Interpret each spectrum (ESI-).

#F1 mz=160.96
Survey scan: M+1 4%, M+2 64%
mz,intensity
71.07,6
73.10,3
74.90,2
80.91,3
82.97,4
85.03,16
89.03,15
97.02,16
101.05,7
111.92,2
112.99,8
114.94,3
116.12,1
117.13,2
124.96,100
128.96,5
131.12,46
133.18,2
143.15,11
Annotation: Tentative composition C6H3Cl2O-. Possibly formed in the source. Observed at 2313 s. Energy setting: 35.

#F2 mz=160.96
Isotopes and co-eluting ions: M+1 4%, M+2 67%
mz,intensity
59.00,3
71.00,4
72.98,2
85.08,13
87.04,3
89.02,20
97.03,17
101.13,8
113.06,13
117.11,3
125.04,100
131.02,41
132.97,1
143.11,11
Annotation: Tentative composition C6H3Cl2O-. A better scan would help confirm this. Observed at 2318 s. Energy setting: 35.

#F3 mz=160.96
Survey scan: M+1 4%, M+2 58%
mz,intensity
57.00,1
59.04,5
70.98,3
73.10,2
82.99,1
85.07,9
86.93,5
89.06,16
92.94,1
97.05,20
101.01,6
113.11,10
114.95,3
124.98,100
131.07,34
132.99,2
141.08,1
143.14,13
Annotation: Tentative composition C6H3Cl2O-. A better scan would help confirm this. Observed at 2327 s. Energy setting: 35.

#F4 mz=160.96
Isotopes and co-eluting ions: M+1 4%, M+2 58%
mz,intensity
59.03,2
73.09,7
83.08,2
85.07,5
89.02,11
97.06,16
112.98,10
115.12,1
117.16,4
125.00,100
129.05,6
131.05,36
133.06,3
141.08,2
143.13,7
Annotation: Tentative composition C6H3Cl2O-. A better scan would help confirm this. Observed at 2311 s. Energy setting: 35.

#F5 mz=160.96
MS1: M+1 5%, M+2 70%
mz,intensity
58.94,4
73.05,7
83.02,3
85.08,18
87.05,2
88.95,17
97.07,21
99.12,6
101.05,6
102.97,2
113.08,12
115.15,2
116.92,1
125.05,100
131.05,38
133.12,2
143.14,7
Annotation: Tentative composition C6H3Cl2O-. A better scan would help confirm this. Observed at 2324 s. Energy setting: 35.

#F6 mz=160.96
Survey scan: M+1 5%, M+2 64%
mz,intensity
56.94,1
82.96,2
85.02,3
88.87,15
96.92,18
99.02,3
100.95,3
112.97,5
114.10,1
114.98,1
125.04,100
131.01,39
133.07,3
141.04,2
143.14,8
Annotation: Tentative composition C6H3Cl2O-. A better scan would help confirm this. Observed at 2331 s. Energy setting: 35.

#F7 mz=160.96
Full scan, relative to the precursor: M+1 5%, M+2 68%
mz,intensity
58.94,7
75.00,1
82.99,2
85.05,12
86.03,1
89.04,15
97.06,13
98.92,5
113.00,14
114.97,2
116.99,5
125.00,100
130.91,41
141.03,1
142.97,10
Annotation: Tentative composition C6H3Cl2O-. A better scan would help confirm this. Observed at 2322 s. Energy setting: 35.

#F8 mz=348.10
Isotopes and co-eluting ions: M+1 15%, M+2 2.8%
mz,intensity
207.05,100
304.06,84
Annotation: Tentatively Ampicillin, CC1(C)SC2C(NC(=O)C(N)c3ccccc3)C(=O)N2C1C(=O)O or a related isomer (C16H19N3O4S, [M-H]-). A better scan would help confirm this. Estimated probability 0.68. Observed at 2311 s. Energy setting: 35.
Ranked candidates for C16H19N3O4S [M-H]-: Ampicillin, CC1(C)SC2C(NC(=O)C(N)c3ccccc3)C(=O)N2C1C(=O)O, p=0.68; Penicillin T, CC1(C)SC2C(NC(=O)Cc3ccc(N)cc3)C(=O)N2C1C(=O)O, p=0.03; something else, p=0.29

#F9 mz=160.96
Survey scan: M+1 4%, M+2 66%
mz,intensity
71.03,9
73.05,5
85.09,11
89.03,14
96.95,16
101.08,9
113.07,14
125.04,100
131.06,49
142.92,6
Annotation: Tentative composition C6H3Cl2O-. A better scan would help confirm this. Observed at 2326 s. Energy setting: 35.

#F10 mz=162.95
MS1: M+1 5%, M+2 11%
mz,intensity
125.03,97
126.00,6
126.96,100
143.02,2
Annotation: Tentative composition C6H3Cl2O-. The selected precursor is its M+2 isotope peak. Observed at 2321 s. Energy setting: 35.

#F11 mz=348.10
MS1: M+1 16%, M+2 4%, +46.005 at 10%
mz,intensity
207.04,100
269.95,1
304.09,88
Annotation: Tentatively Ampicillin, CC1(C)SC2C(NC(=O)C(N)c3ccccc3)C(=O)N2C1C(=O)O or a related isomer (C16H19N3O4S, [M-H]-). A better scan would help confirm this. Estimated probability 0.54. Observed at 2321 s. Energy setting: 35.
Ranked candidates for C16H19N3O4S [M-H]-: Ampicillin, CC1(C)SC2C(NC(=O)C(N)c3ccccc3)C(=O)N2C1C(=O)O, p=0.54; Penicillin T, CC1(C)SC2C(NC(=O)Cc3ccc(N)cc3)C(=O)N2C1C(=O)O, p=0.03; something else, p=0.43

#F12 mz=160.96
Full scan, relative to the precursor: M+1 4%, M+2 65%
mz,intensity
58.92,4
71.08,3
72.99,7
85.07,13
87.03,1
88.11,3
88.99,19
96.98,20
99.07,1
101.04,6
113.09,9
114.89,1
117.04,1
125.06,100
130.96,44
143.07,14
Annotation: Tentative composition C6H3Cl2O-. A better scan would help confirm this. Observed at 2320 s. Energy setting: 35.

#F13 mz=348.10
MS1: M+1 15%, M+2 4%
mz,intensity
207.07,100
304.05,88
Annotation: Tentative composition C16H18N3O4S-. A better scan would help confirm this. Observed at 2325 s. Energy setting: 35.

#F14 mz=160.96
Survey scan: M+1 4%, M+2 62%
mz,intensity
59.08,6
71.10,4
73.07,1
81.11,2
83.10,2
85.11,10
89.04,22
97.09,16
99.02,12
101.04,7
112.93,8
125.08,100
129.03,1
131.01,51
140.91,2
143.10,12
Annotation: Tentative composition C6H3Cl2O-. A better scan would help confirm this. Observed at 2317 s. Energy setting: 35.

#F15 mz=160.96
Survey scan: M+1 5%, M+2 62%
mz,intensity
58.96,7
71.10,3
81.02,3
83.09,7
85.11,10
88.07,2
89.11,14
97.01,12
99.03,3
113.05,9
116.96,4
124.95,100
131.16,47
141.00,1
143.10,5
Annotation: Tentative composition C6H3Cl2O-. A better scan would help confirm this. Observed at 2329 s. Energy setting: 35.

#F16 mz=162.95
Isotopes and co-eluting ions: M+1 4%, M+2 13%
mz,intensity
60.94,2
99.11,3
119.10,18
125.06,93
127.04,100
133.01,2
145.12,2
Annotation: Tentative composition C6H3Cl2O-. The selected precursor is its M+2 isotope peak. Observed at 2319 s. Energy setting: 35.

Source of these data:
Listed for the study as a whole: Jatropha curcas, blank sample
Instrument: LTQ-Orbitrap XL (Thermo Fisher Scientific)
This injection: isolate: KDRI2022_SE15_JC0004; dev stage: stage 4; organism: Jatropha curcas
Data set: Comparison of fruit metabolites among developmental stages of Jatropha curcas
